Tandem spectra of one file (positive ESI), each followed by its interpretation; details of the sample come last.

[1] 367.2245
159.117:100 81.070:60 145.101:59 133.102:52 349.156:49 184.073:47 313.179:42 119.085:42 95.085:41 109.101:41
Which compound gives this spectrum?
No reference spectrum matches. Ranked ion formulas (unconfirmed): C17H36O6P+ (score 0.37, explains 81%). By mass alone: 159.117 C12H15+, 145.101 C11H13+, 133.102 C10H13+, 119.085 C9H11+, 109.101 C8H13+, 95.085 C7H11+, 81.070 C6H9+. Eluted at 13.7 min.

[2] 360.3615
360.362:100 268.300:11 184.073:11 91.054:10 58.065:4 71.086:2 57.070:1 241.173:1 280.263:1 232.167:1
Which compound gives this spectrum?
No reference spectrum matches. No confident formula. By mass alone: 91.054 C7H7+, 71.086 C5H11+, 58.065 C3H8N+, 57.070 C4H9+. Often a marker: 91.054 (benzyl or tropylium); isomers are possible. Eluted at 13.9 min.

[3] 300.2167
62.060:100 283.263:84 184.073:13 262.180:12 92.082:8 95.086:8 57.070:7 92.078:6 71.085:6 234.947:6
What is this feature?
Best ion formula, uncertain: C16H30NO4+. A better scan would help confirm this. Estimated probability 0.77. Eluted at 13.8 min.
Peaks: 57.070: C4H9+ | 62.060: C2H8NO+ | 71.085: C5H11+ | 95.086: C7H11+ | 184.073: C9H12O4+•

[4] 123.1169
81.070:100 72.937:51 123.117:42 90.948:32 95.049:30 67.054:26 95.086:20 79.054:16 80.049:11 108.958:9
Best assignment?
Best ion formula, uncertain: C9H15+. Estimated probability 0.52. Eluted at 13.6 min.
Peaks: 67.054: C5H7+ (loss of C4H8) | 79.054: C6H7+ (loss of C3H8) | 81.070: C6H9+ (loss of C3H6) | 95.086: C7H11+ (loss of C2H4) | 123.117: C9H15+ (precursor)

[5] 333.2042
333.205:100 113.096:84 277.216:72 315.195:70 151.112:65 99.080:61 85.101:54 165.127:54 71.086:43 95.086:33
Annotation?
Best ion formula, uncertain: C20H29O4+. Estimated probability 0.61. Eluted at 13.7 min.
Peaks: 71.086: C5H11+ | 85.101: C6H13+ | 95.086: C7H11+ | 99.080: C6H11O+ | 113.096: C7H13O+ | 151.112: C10H15O+ | 165.127: C11H17O+ | 277.216: C18H29O2+ (loss of C2O2) | 315.195: C20H27O3+ (loss of H2O) | 333.205: C20H29O4+ (precursor)

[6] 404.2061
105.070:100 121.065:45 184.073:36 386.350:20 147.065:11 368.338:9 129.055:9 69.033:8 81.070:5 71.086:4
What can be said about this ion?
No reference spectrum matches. Ranked ion formulas (unconfirmed): C22H30NO6+ (score 0.70, explains 71%). Under C22H30NO6+: fragments: 147.065 C6H11O4+, 129.055 C6H9O3+, 121.065 C8H9O+, 105.070 C8H9+, 81.070 C6H9+, 71.086 C5H11+, 69.033 C4H5O+. Eluted at 13.8 min.

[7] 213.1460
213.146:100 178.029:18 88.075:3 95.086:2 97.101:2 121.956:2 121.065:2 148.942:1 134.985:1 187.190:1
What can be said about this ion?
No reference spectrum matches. No confident formula. Eluted at 13.6 min.

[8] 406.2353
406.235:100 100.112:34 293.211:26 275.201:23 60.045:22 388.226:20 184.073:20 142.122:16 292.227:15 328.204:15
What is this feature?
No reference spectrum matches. Ranked ion formulas (unconfirmed): C19H37NO6P+ (score 0.79, explains 91%). If right, neutral C19H36NO6P, [M+H]+. Under C19H37NO6P+: assigned ions: 388.226 C19H35NO5P+, 328.204 C17H31NO3P+, 293.211 C18H29O3+, 292.227 C18H30NO2+, 275.201 C18H27O2+, 184.073 C5H15NO4P+, 142.122 C8H16NO+, 100.112 C6H14N+, 60.045 C2H6NO+. Mass differences fit H2O to 388.226. Eluted at 13.7 min.

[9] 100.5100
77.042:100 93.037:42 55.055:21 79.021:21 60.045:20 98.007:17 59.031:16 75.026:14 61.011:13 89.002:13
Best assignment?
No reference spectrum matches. No confident formula. Eluted at 13.6 min.

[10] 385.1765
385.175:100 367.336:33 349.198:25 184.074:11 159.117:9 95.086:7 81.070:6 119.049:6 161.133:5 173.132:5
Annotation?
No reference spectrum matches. No confident formula. By mass alone: 173.132 C13H17+, 161.133 C12H17+, 159.117 C12H15+, 95.086 C7H11+, 81.070 C6H9+. Eluted at 13.7 min.

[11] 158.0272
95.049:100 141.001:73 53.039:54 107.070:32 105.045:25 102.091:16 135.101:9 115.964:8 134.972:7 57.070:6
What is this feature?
Composition C6H8NO2S+; not identified further. A better scan would help confirm this. Estimated probability 0.98. Eluted at 13.8 min.
Peaks: 53.039: C4H5+ | 95.049: C6H7O+ (loss of HNOS) | 141.001: C6H5O2S+ (loss of NH3)

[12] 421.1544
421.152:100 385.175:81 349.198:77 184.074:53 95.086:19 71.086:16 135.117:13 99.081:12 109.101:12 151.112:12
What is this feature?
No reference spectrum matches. No confident formula. By mass alone: 151.112 C10H15O+, 135.117 C10H15+, 109.101 C8H13+, 99.081 C6H11O+, 95.086 C7H11+, 71.086 C5H11+. Eluted at 13.7 min.

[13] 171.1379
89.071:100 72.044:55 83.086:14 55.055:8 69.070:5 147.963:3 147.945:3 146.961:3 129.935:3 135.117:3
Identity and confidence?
Likely formula C10H18O2 ([M+H]+, ion C10H19O2+). Eluted at 13.7 min.

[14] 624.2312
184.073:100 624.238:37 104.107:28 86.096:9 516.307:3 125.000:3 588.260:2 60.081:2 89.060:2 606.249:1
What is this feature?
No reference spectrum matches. Ranked ion formulas (unconfirmed): C33H35N3NaO8+ (score 0.10, explains 79%). By mass alone: 104.107 C5H14NO+, 86.096 C5H12N+. Often a marker: 104.107 (choline); isomers are possible. Eluted at 13.6 min.

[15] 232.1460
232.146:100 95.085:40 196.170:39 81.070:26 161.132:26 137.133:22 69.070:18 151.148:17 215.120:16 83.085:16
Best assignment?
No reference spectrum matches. No confident formula. Mass differences fit NH3 to 215.120, HCl to 196.170. By mass alone: 161.132 C12H17+, 151.148 C11H19+, 137.133 C10H17+, 95.085 C7H11+, 83.085 C6H11+, 81.070 C6H9+, 69.070 C5H9+. Eluted at 13.6 min.

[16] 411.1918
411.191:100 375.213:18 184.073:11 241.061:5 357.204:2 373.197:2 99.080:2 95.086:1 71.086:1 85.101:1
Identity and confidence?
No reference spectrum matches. No confident formula. By mass alone: 99.080 C6H11O+, 95.086 C7H11+, 85.101 C6H13+, 71.086 C5H11+. Eluted at 13.7 min.

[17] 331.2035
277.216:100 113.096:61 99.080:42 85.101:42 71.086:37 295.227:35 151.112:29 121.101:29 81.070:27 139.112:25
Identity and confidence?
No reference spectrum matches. No confident formula. Mass differences fit HCl to 295.227. By mass alone: 151.112 C10H15O+, 139.112 C9H15O+, 121.101 C9H13+, 113.096 C7H13O+, 99.080 C6H11O+, 85.101 C6H13+, 81.070 C6H9+, 71.086 C5H11+. Eluted at 13.7 min.

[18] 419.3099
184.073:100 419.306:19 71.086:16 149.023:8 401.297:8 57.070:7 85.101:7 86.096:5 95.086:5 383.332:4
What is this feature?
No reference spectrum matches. No confident formula. By mass alone: 85.101 C6H13+, 71.086 C5H11+, 57.070 C4H9+. Eluted at 13.8 min.

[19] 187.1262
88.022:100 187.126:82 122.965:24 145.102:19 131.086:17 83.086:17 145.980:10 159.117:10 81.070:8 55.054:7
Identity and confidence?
Tentatively 3-cyclohexyl-1,1-dimethylthiourea, CN(C)C(=S)NC1CCCCC1 (C9H18N2S, [M+H]+). A better scan would help confirm this. Estimated probability 0.57. Eluted at 13.8 min.
Peaks: 55.054: C4H7+ | 81.070: C6H9+ | 83.086: C6H11+ | 88.022: C3H6NS+ (loss of C6H13N) | 187.126: C9H19N2S+ (precursor)
Structure candidates for C9H18N2S [M+H]+, most likely first: 3-cyclohexyl-1,1-dimethylthiourea, CN(C)C(=S)NC1CCCCC1 (0.57) | something else (0.43)

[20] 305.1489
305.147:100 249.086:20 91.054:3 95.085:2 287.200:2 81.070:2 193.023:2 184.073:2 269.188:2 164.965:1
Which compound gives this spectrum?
Likely formula C12H27O5P ([M+Na]+, ion C12H27NaO5P+). Estimated probability 0.86. Eluted at 13.7 min.
Peaks: 81.070: C6H9+ | 91.054: C7H7+ | 95.085: C7H11+ | 193.023: C4H11NaO5P+ | 249.086: C8H19NaO5P+ (loss of C4H8) | 305.147: C12H27NaO5P+ (precursor)
Structure candidates for C12H27O5P [M+Na]+, most likely first: CCCCOOP(=O)(OCCCC)OCCCC (in silico) (0.04) | dibutyl 3-hydroxybutyl phosphate, CCCCOP(=O)(OCCCC)OCCC(C)O (0.04) | CCCCOP(=O)(OCCCC)OCC(O)CC (in silico) (0.03) | something else (0.89)

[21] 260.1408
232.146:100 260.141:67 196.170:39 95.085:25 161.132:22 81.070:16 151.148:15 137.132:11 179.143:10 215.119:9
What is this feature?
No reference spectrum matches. Ranked ion formulas (unconfirmed): C12H23NO3P+ (score 0.65, explains 100%); C13H23ClNO2+ (score 0.11, explains 100%). If right, neutral C12H22NO3P, [M+H]+. Under C12H23NO3P+: fragments: 161.132 C12H17+, 151.148 C11H19+, 137.132 C10H17+, 95.085 C7H11+, 81.070 C6H9+. Mass differences fit CO to 232.146. Eluted at 13.6 min.

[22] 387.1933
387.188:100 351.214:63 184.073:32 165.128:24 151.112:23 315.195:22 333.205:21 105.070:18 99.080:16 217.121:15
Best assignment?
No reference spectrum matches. No confident formula. By mass alone: 165.128 C11H17O+, 151.112 C10H15O+, 105.070 C8H9+, 99.080 C6H11O+. Eluted at 13.8 min.

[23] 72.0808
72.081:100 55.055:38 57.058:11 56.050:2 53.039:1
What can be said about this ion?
Composition C4H10N+; not identified further. Estimated probability 1.00. Eluted at 13.8 min.
Peaks: 55.055: C4H7+ (loss of NH3) | 56.050: C3H6N+ (loss of CH4) | 72.081: C4H10N+ (precursor)

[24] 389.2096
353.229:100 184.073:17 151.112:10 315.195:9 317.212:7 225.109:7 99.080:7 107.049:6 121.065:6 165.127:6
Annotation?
Best ion formula, uncertain: C21H34KO4+. A better scan would help confirm this. Some main peaks are unassigned, so the spectrum may be mixed. Eluted at 13.7 min.

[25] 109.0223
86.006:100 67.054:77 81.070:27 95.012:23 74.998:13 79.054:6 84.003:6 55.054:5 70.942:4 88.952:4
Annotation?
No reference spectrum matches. No confident formula. Eluted at 13.6 min.

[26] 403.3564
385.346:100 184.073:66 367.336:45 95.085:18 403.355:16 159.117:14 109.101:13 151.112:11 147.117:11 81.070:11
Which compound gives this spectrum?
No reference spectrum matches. No confident formula. Mass differences fit H2O to 385.346, 2 H2O to 367.336. By mass alone: 159.117 C12H15+, 151.112 C10H15O+, 147.117 C11H15+, 109.101 C8H13+, 95.085 C7H11+, 81.070 C6H9+. Eluted at 13.9 min.

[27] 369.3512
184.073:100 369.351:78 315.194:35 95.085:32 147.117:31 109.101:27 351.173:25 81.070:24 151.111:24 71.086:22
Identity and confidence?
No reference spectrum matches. No confident formula. By mass alone: 151.111 C10H15O+, 147.117 C11H15+, 109.101 C8H13+, 95.085 C7H11+, 81.070 C6H9+, 71.086 C5H11+. Eluted at 13.6 min.

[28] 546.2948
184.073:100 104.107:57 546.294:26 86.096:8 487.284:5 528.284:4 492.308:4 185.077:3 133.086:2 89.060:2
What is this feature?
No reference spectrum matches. No confident formula. By mass alone: 104.107 C5H14NO+, 86.096 C5H12N+. Often a marker: 104.107 (choline); isomers are possible. Eluted at 13.8 min.

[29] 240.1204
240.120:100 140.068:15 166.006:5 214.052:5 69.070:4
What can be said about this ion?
Likely formula C10H19NO4 ([M+Na]+, ion C10H19NNaO4+). Estimated probability 0.83. Eluted at 13.9 min.
Peaks: 69.070: C5H9+ | 140.068: C5H11NNaO2+ | 240.120: C10H19NNaO4+ (precursor)
Structure candidates for C10H19NO4 [M+Na]+, most likely first: 5-[(2-methylpropan-2-yl)oxycarbonylamino]pentanoic acid, CC(C)(C)OC(=O)NCCCCC(=O)O (0.08) | Boc-N-Me-Aib-OH, CN(C(=O)OC(C)(C)C)C(C)(C)C(=O)O (0.04) | something else (0.88)

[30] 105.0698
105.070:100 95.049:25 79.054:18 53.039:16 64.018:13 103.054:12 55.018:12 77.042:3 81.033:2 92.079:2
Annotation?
Composition C8H9+; not identified further. Eluted at 13.6 min.

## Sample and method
Organism or sample type: Homo sapiens
Material: cord serum
Method: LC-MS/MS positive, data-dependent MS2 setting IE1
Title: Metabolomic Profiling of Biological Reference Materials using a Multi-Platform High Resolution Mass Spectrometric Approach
Keywords: Metabolomics, Biofluid
